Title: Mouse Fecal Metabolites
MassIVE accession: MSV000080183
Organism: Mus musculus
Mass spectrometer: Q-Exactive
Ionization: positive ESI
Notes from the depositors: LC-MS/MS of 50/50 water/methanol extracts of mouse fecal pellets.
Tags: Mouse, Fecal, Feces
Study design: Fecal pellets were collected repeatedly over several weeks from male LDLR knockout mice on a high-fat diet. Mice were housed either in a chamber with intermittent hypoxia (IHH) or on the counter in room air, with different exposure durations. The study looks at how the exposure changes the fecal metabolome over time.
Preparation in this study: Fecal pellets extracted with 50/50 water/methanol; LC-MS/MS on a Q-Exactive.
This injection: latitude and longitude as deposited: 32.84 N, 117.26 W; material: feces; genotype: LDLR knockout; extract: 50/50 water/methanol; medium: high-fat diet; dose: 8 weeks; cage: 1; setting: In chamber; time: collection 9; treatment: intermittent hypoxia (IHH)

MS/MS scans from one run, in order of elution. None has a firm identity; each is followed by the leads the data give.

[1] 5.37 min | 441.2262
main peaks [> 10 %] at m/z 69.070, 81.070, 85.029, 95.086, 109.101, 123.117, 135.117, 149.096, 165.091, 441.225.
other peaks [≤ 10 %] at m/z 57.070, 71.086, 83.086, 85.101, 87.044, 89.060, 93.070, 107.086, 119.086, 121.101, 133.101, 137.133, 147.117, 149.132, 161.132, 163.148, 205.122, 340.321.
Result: Ion formula probably C24H34NaO6+. This ion alone may not settle the call.
Fragment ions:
- m/z 57.070 C4H9+
- m/z 69.070 C5H9+
- m/z 71.086 C5H11+
- m/z 81.070 C6H9+
- m/z 83.086 C6H11+
- m/z 85.029 C4H5O2+
- m/z 85.101 C6H13+
- m/z 87.044 C4H7O2+
- m/z 93.070 C7H9+
- m/z 95.086 C7H11+
- m/z 107.086 C8H11+
- m/z 109.101 C8H13+
- m/z 119.086 C9H11+
- m/z 121.101 C9H13+
- m/z 123.117 C9H15+
- m/z 133.101 C10H13+
- m/z 135.117 C10H15+
- m/z 137.133 C10H17+
- m/z 147.117 C11H15+
- m/z 149.096 C10H13O+
- m/z 149.132 C11H17+
- m/z 161.132 C12H17+
- m/z 163.148 C12H19+
- m/z 165.091 C10H13O2+
- m/z 205.122 C13H17O2+
- m/z 441.225 C24H34NaO6+ precursor

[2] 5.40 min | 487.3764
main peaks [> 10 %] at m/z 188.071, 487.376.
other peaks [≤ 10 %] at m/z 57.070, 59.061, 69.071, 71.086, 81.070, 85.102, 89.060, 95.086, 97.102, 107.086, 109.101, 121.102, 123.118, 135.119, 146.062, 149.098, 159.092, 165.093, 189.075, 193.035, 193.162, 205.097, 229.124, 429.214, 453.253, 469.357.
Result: Small ions: 159.092 C10H11N2+, 109.101 C8H13+, 107.086 C8H11+, 97.102 C7H13+, 95.086 C7H11+, 89.060 C4H9O2+, 85.102 C6H13+, 81.070 C6H9+, 71.086 C5H11+, 69.071 C5H9+, 59.061 C2H7N2+, 57.070 C4H9+.

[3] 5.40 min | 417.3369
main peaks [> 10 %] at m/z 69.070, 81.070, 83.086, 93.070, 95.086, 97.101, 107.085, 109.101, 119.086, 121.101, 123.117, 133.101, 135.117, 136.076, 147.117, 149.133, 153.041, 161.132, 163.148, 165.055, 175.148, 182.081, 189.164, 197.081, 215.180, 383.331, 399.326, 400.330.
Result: Neutral losses: H2O to 399.326. Small ions: 163.148 C12H19+, 161.132 C12H17+, 149.133 C11H17+, 147.117 C11H15+, 135.117 C10H15+, 133.101 C10H13+, 123.117 C9H15+, 121.101 C9H13+, 119.086 C9H11+, 109.101 C8H13+, 107.085 C8H11+, 97.101 C7H13+, 95.086 C7H11+, 93.070 C7H9+, 83.086 C6H11+, 81.070 C6H9+, 69.070 C5H9+.

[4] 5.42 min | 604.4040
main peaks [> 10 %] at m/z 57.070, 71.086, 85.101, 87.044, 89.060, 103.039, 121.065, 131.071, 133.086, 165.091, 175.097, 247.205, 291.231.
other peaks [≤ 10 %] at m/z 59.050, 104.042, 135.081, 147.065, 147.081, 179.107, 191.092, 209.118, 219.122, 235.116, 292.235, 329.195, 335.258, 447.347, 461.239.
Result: Tentatively CCCCCCCCCc1ccc(OCCOCCOCCOCCOCCOCCOCCOCC(=O)O)cc1 or a related isomer (C31H54O10, [M+NH4]+). Class: Phenol ethers.
Structure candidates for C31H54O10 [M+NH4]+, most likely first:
- CCCCCCCCCc1ccc(OCCOCCOCCOCCOCCOCCOCCOCC(=O)O)cc1 39%
- CCC(C)CCC(CC)c1ccc(OCCOCCOCCOCCOCCOCCOCCOCC(=O)O)cc1 5%
- CCCCCCC(C)(C)c1ccc(OCCOCCOCCOCCOCCOCCOCCOCC(=O)O)cc1 (in silico) 3%
- other 53%
Fragment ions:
- m/z 57.070 C4H9+
- m/z 59.050 C3H7O+
- m/z 71.086 C5H11+
- m/z 85.101 C6H13+
- m/z 87.044 C4H7O2+
- m/z 89.060 C4H9O2+
- m/z 103.039 C4H7O3+
- m/z 121.065 C8H9O+
- m/z 131.071 C6H11O3+
- m/z 133.086 C6H13O3+
- m/z 135.081 C9H11O+
- m/z 147.065 C6H11O4+
- m/z 147.081 C10H11O+
- m/z 165.091 C10H13O2+
- m/z 175.097 C8H15O4+
- m/z 235.116 C10H19O6+
- m/z 247.205 C17H27O+
- m/z 291.231 C19H31O2+
- m/z 447.347 C28H47O4+

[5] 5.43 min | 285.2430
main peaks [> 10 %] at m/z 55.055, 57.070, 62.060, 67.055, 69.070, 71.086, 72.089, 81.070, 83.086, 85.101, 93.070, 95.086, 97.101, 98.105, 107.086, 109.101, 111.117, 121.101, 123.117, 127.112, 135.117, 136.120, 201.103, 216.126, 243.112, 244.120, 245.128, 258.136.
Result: Ion formula probably C17H33O3+.
Fragment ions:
- m/z 55.055 C4H7+
- m/z 57.070 C4H9+
- m/z 67.055 C5H7+
- m/z 69.070 C5H9+
- m/z 71.086 C5H11+
- m/z 81.070 C6H9+
- m/z 83.086 C6H11+
- m/z 85.101 C6H13+
- m/z 93.070 C7H9+
- m/z 95.086 C7H11+
- m/z 97.101 C7H13+
- m/z 107.086 C8H11+
- m/z 109.101 C8H13+
- m/z 111.117 C8H15+
- m/z 121.101 C9H13+
- m/z 123.117 C9H15+
- m/z 127.112 C8H15O+
- m/z 135.117 C10H15+

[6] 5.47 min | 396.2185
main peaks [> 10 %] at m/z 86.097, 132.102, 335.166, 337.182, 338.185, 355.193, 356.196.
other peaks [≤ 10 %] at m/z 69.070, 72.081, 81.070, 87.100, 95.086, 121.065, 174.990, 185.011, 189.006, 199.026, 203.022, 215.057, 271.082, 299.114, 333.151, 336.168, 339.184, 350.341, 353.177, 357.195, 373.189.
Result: Tentative formulas, best first: C24H30NO4+ (84% of fragment height); C21H34NO4S+ (75% of fragment height). Top candidate: [M+H]+ of C24H29NO4. Under C24H30NO4+: peaks explained: 355.193 C22H27O4+, 337.182 C22H25O3+, 335.166 C22H23O3+, 333.151 C22H21O3+, 132.102 C6H14NO2+, 86.097 C5H12N+, 72.081 C4H10N+.

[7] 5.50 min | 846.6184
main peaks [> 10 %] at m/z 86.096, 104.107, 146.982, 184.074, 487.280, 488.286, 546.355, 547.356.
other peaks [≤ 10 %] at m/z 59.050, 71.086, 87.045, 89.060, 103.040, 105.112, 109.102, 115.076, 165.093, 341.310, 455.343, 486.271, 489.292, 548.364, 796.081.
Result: Small ions: 104.107 C5H14NO+, 87.045 C4H7O2+, 86.096 C5H12N+.

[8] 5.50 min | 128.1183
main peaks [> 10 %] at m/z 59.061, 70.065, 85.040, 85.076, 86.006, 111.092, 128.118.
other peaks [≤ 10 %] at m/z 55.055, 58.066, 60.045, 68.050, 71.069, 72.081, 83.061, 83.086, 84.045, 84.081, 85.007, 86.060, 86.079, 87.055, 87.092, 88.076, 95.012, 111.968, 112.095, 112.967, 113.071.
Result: Likely formula C6H13N3 ([M+H]+, ion C6H14N3+).
Fragment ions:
- m/z 59.061 C2H7N2+ (loss of C4H7N)
- m/z 70.065 C4H8N+ (loss of C2H6N2)
- m/z 72.081 C4H10N+ (loss of C2H4N2)
- m/z 83.061 C4H7N2+ (loss of C2H7N)
- m/z 84.081 C5H10N+ (loss of CH4N2)
- m/z 85.076 C4H9N2+ (loss of C2H5N)
- m/z 87.092 C4H11N2+ (loss of C2H3N)
- m/z 111.092 C6H11N2+ (loss of NH3)
- m/z 128.118 C6H14N3+ precursor

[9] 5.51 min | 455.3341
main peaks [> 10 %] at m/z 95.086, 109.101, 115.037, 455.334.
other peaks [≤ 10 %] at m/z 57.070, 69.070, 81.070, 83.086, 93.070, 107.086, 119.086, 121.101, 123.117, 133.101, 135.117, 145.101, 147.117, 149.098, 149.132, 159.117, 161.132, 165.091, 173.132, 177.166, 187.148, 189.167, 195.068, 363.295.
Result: Likely formula C24H48O6 ([M+Na]+, ion C24H48NaO6+). A better scan would help confirm this.
Fragment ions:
- m/z 57.070 C4H9+
- m/z 69.070 C5H9+
- m/z 81.070 C6H9+
- m/z 83.086 C6H11+
- m/z 93.070 C7H9+
- m/z 95.086 C7H11+
- m/z 107.086 C8H11+
- m/z 109.101 C8H13+
- m/z 115.037 C3H8NaO3+
- m/z 119.086 C9H11+
- m/z 121.101 C9H13+
- m/z 123.117 C9H15+
- m/z 133.101 C10H13+
- m/z 135.117 C10H15+
- m/z 145.101 C11H13+
- m/z 147.117 C11H15+
- m/z 149.132 C11H17+
- m/z 159.117 C12H15+
- m/z 161.132 C12H17+
- m/z 165.091 C10H13O2+
- m/z 173.132 C13H17+
- m/z 187.148 C14H19+
- m/z 455.334 C24H48NaO6+ precursor

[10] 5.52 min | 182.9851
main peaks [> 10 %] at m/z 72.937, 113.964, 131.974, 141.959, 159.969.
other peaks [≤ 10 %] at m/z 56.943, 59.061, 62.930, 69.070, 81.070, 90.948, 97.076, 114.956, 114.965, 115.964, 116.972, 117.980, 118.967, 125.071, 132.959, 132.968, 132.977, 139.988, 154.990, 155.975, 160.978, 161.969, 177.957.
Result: Reads as inorganic or metal-containing ion.

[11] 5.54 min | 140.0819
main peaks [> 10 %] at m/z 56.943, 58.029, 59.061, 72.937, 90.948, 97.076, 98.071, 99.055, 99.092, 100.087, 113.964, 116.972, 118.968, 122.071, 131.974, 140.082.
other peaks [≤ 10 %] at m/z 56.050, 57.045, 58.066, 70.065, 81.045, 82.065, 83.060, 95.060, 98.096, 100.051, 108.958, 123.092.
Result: Likely formula C6H9N3O ([M+H]+, ion C6H10N3O+).

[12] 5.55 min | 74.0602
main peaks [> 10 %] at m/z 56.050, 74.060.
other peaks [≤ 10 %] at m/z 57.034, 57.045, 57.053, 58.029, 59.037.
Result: Likely formula C3H7NO ([M+H]+, ion C3H8NO+).
Structure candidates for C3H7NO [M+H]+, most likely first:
- Aminoacetone, CC(=O)CN 42%
- Acetone oxime, CC(C)=NO 6%
- N-Methylacetamide, CNC(C)=O 3%
- 3-Aminopropanal, NCCC=O 3%
- other 46%
Fragment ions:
- m/z 56.050 C3H6N+ (loss of H2O)
- m/z 57.034 C3H5O+ (loss of NH3)
- m/z 58.029 C2H4NO+ (loss of CH4)
- m/z 74.060 C3H8NO+ precursor

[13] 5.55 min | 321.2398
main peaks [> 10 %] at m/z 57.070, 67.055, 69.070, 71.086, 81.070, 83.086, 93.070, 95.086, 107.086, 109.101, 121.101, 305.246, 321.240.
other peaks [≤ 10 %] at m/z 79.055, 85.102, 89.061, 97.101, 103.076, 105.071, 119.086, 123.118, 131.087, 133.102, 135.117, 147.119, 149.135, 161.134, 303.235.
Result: Likely formula C18H34O3 ([M+Na]+, ion C18H34NaO3+). Class: Fatty Acyls. This ion alone may not settle the call.
Fragment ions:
- m/z 57.070 C4H9+
- m/z 67.055 C5H7+
- m/z 69.070 C5H9+
- m/z 71.086 C5H11+
- m/z 79.055 C6H7+
- m/z 81.070 C6H9+
- m/z 83.086 C6H11+
- m/z 85.102 C6H13+
- m/z 93.070 C7H9+
- m/z 95.086 C7H11+
- m/z 97.101 C7H13+
- m/z 103.076 C5H11O2+
- m/z 105.071 C8H9+
- m/z 107.086 C8H11+
- m/z 109.101 C8H13+
- m/z 119.086 C9H11+
- m/z 121.101 C9H13+
- m/z 133.102 C10H13+
- m/z 135.117 C10H15+
- m/z 321.240 C18H34NaO3+ precursor

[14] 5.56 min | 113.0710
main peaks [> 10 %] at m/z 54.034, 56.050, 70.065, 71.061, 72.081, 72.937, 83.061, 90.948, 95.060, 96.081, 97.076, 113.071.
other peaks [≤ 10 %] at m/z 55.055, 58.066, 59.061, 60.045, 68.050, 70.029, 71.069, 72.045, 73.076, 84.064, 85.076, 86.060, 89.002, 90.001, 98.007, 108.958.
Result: Likely formula C5H8N2O ([M+H]+, ion C5H9N2O+).
Fragment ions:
- m/z 54.034 C3H4N+ (loss of C2H5NO)
- m/z 55.055 C4H7+ (loss of CH2N2O)
- m/z 56.050 C3H6N+ (loss of C2H3NO)
- m/z 58.066 C3H8N+ (loss of C2HNO)
- m/z 59.061 C2H7N2+ (loss of C3H2O)
- m/z 60.045 C2H6NO+ (loss of C3H3N)
- m/z 68.050 C4H6N+ (loss of CH3NO)
- m/z 70.029 C3H4NO+ (loss of C2H5N)
- m/z 70.065 C4H8N+ (loss of HNCO)
- m/z 71.061 C3H7N2+ (loss of C2H2O)
- m/z 72.045 C3H6NO+ (loss of C2H3N)
- m/z 83.061 C4H7N2+ (loss of CH2O)
- m/z 85.076 C4H9N2+ (loss of CO)
- m/z 86.060 C4H8NO+ (loss of HCN)
- m/z 95.060 C5H7N2+ (loss of H2O)
- m/z 113.071 C5H9N2O+ precursor

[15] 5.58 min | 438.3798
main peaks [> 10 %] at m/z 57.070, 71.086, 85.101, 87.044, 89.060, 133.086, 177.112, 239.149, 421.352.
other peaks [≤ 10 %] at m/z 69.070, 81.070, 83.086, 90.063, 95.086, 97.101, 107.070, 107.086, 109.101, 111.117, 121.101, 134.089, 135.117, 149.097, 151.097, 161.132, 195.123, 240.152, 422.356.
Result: Likely formula C23H48O6 ([M+NH4]+, ion C23H52NO6+). Class: Organooxygen compounds.
Structure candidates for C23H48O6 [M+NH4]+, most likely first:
- 2-[2-[2-[2-(2-tridecoxyethoxy)ethoxy]ethoxy]ethoxy]ethanol, CCCCCCCCCCCCCOCCOCCOCCOCCOCCO 30%
- CCCCCCCCCCCC(C)OCCOCCOCCOCCOCCO (in silico) 7%
- other 63%
Fragment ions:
- m/z 57.070 C4H9+
- m/z 71.086 C5H11+
- m/z 85.101 C6H13+
- m/z 87.044 C4H7O2+
- m/z 95.086 C7H11+
- m/z 109.101 C8H13+
- m/z 151.097 C6H15O4+
- m/z 195.123 C8H19O5+
- m/z 239.149 C10H23O6+
- m/z 421.352 C23H49O6+ (loss of NH3)

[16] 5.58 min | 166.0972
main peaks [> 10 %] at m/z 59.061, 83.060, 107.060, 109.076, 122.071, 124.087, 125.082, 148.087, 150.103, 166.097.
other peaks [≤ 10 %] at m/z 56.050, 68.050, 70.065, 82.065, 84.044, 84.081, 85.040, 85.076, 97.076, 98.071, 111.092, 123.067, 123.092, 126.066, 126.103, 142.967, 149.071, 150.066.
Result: Likely formula C8H11N3O ([M+H]+, ion C8H12N3O+). A better scan would help confirm this.
Structure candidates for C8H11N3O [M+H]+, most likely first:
- N-(2,5-dimethylpyrimidin-4-yl)acetamide, CC(=O)Nc1nc(C)ncc1C (in silico) 8%
- CC(=O)Nc1cnc(C)nc1C (in silico) 4%
- CC(=O)Nc1nc(C)cnc1C (in silico) 3%
- other 85%
Fragment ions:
- m/z 56.050 C3H6N+
- m/z 59.061 C2H7N2+
- m/z 68.050 C4H6N+ (loss of C4H6N2O)
- m/z 70.065 C4H8N+ (loss of C4H4N2O)
- m/z 82.065 C5H8N+ (loss of C3H4N2O)
- m/z 83.060 C4H7N2+ (loss of C4H5NO)
- m/z 84.044 C4H6NO+ (loss of C4H6N2)
- m/z 84.081 C5H10N+ (loss of C3H2N2O)
- m/z 85.076 C4H9N2+ (loss of C4H3NO)
- m/z 97.076 C5H9N2+ (loss of C3H3NO)
- m/z 98.071 C4H8N3+ (loss of C4H4O)
- m/z 107.060 C6H7N2+ (loss of C2H5NO)
- m/z 109.076 C6H9N2+ (loss of C2H3NO)
- m/z 111.092 C6H11N2+ (loss of C2HNO)
- m/z 122.071 C6H8N3+ (loss of C2H4O)
- m/z 123.092 C7H11N2+ (loss of HNCO)
- m/z 124.087 C6H10N3+ (loss of C2H2O)
- m/z 126.066 C5H8N3O+ (loss of C3H4)
- m/z 148.087 C8H10N3+ (loss of H2O)
- m/z 149.071 C8H9N2O+ (loss of NH3)
- m/z 166.097 C8H12N3O+ precursor

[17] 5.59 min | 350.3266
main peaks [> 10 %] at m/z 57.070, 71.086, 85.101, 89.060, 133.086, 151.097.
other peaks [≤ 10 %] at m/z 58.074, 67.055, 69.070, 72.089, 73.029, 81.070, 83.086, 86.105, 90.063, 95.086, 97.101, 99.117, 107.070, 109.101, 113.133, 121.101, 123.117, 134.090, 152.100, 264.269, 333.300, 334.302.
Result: Tentatively 2-[2-(2-tridecoxyethoxy)ethoxy]ethanol, CCCCCCCCCCCCCOCCOCCOCCO or a related isomer (C19H40O4, [M+NH4]+). Class: Organooxygen compounds.
Structure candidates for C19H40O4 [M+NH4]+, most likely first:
- 2-[2-(2-tridecoxyethoxy)ethoxy]ethanol, CCCCCCCCCCCCCOCCOCCOCCO 59%
- 2-[2-[2-(11-methyldodecoxy)ethoxy]ethoxy]ethanol, CC(C)CCCCCCCCCCOCCOCCOCCO 7%
- other 34%
Fragment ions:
- m/z 57.070 C4H9+
- m/z 71.086 C5H11+
- m/z 85.101 C6H13+
- m/z 107.070 C4H11O3+
- m/z 151.097 C6H15O4+
- m/z 333.300 C19H41O4+ (loss of NH3)

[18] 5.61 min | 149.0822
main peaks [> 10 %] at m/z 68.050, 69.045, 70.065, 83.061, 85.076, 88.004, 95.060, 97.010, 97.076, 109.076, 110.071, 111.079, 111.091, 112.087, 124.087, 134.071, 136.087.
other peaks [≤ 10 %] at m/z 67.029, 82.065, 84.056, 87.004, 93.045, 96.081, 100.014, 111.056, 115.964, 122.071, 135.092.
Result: Ion formula C7H9N4+; adduct and structure open. A better scan would help confirm this.

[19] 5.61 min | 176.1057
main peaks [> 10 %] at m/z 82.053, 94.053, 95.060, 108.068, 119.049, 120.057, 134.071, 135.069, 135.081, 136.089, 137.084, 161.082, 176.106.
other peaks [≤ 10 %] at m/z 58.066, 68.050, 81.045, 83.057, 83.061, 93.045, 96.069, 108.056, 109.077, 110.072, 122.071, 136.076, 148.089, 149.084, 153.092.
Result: Ion formula probably C11H14NO+. This ion alone may not settle the call.
